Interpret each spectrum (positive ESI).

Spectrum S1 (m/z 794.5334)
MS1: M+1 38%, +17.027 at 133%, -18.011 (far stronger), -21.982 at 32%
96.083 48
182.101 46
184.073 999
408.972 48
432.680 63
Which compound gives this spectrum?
Likely formula C44H76NO9P ([M+H]+, ion C44H77NO9P+). tR 405 s. CE 30.
Annotated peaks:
- m/z 184.073 C5H15NO4P+
- m/z 182.101 C6H16NO5+

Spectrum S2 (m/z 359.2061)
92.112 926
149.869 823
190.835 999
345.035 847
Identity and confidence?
Tentative composition C18H31O7+. Another ion of the same compound would help confirm this. Some main peaks are unassigned, so the spectrum may be mixed. tR 425 s. CE 30.

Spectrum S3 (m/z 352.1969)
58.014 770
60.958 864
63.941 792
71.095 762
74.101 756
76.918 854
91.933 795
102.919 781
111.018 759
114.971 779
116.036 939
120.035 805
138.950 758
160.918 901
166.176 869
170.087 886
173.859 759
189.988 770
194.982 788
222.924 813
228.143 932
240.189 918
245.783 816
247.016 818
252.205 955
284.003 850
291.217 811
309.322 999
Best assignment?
Tentative composition C15H30NO8+. Another ion of the same compound would help confirm this. Some main peaks are unassigned, so the spectrum may be mixed. The spectrum may be mixed. tR 438 s. CE 30.

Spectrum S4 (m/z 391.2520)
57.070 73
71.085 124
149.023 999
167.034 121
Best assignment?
Fragments with one fitting formula: 71.085 C5H11+, 57.070 C4H9+. No confident formula. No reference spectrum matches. tR 439 s. CE 30.

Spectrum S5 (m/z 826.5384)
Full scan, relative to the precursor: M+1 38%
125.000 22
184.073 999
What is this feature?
[M+H]+ of PC 40:10, C48H76NO8P. tR 442 s. CE 30.
Annotated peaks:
- m/z 184.073 C5H15NO4P+

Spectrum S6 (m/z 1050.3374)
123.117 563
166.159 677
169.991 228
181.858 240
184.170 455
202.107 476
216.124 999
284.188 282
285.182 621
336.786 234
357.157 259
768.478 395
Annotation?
Fragments with one fitting formula: 166.159 C11H20N+, 123.117 C9H15+. No confident formula. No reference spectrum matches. tR 484 s. CE 30.

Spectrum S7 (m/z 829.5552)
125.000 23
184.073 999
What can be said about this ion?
Tentative composition C46H80NNaO8P+. The selected precursor is its M+1 isotope peak. tR 485 s. CE 30.

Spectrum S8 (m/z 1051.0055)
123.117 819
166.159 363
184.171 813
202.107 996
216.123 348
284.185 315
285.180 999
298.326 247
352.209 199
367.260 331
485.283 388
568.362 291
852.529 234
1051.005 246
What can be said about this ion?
Fragments with one fitting formula: 166.159 C11H20N+, 123.117 C9H15+. No confident formula. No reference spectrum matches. The spectrum may be mixed. tR 487 s. CE 30.

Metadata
Instrument: Thermo Orbitrap ID-X Tribrid
Study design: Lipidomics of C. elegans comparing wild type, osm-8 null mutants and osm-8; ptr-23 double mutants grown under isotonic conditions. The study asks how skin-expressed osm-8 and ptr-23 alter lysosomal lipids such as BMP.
Method: positive mode lipidomics, C18
Run type: pooled QC
Run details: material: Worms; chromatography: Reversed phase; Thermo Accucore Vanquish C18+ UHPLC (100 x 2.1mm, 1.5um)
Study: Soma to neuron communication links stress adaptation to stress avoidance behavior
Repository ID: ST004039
